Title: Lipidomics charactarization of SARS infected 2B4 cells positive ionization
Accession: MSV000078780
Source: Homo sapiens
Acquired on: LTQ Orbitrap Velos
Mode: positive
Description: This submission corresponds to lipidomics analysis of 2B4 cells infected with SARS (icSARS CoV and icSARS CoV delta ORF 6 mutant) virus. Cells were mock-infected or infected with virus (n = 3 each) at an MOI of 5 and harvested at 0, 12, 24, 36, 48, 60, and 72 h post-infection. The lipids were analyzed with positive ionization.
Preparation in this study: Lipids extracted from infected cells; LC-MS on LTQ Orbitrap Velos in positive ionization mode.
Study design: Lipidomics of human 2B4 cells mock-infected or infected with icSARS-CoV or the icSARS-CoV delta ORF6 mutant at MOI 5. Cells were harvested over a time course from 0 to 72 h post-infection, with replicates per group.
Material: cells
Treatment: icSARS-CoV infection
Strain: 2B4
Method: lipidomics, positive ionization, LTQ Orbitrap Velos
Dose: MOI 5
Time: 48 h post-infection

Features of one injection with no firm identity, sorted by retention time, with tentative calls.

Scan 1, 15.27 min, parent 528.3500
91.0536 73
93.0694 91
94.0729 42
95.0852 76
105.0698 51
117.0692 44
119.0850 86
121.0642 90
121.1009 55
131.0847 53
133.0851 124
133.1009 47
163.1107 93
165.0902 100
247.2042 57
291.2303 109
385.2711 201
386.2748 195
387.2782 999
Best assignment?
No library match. No confident formula. Small ions: 133.0851 C6H13O3+, 131.0847 C10H11+, 121.1009 C9H13+, 121.0642 C8H9O+, 119.0850 C9H11+, 105.0698 C8H9+, 95.0852 C7H11+, 93.0694 C7H9+, 91.0536 C7H7+.

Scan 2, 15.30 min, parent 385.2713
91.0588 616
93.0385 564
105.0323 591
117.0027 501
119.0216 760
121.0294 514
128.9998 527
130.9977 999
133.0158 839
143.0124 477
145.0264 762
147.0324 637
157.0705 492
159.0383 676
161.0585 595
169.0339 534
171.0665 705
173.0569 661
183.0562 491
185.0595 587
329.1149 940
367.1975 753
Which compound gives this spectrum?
Ion formula probably C25H37O3+. Much of the strong signal is not assigned to this ion.

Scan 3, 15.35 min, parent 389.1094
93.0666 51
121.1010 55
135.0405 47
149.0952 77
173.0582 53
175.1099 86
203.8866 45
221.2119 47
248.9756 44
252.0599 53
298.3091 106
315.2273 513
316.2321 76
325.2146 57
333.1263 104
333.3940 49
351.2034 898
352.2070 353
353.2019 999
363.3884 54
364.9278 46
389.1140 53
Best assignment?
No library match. No confident formula. Small ions: 149.0952 C10H13O+, 121.1010 C9H13+.

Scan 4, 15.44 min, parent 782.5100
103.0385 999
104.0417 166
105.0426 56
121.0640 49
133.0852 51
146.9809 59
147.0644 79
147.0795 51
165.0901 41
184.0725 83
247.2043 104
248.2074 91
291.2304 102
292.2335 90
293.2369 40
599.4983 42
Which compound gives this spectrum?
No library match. No confident formula. Small ions: 133.0852 C6H13O3+, 103.0385 C4H7O3+.

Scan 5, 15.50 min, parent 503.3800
90.0626 134
121.0641 508 C8H9O+
122.0677 168
133.0851 999
134.0880 239
147.0788 131 C10H11O+
165.0898 549 C10H13O2+
166.0934 261
177.1114 147
204.1820 112
209.1164 149 C12H17O3+
210.1184 122
247.2061 133
248.2074 325
291.2300 276 C19H31O2+
292.2336 623
359.2038 125
360.2062 277
361.2733 105 C23H37O3+ (loss of C7H14N2O)
362.2753 677
467.3877 89
503.3751 155
Which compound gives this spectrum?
Ion formula probably C30H51N2O4+. A better scan would help confirm this.

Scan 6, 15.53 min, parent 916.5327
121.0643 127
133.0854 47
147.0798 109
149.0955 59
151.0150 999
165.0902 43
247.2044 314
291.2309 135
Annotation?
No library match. No confident formula. Small ions: 149.0955 C10H13O+, 121.0643 C8H9O+.

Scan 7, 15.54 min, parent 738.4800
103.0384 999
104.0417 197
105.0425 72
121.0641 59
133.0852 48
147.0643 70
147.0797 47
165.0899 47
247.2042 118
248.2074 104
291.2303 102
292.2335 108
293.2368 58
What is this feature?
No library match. No confident formula. Small ions: 121.0641 C8H9O+, 103.0384 C4H7O3+.

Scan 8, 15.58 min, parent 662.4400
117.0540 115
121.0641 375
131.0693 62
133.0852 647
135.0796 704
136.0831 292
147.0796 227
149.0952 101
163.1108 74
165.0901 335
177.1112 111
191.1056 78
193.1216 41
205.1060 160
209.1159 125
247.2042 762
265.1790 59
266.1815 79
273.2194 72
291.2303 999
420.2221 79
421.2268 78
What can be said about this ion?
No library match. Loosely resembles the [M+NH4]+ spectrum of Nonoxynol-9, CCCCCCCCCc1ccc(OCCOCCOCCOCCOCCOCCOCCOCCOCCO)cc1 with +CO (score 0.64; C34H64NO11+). No confident formula. Small ions: 163.1108 C11H15O+, 149.0952 C10H13O+, 135.0796 C9H11O+, 133.0852 C6H13O3+, 121.0641 C8H9O+, 117.0540 C5H9O3+.
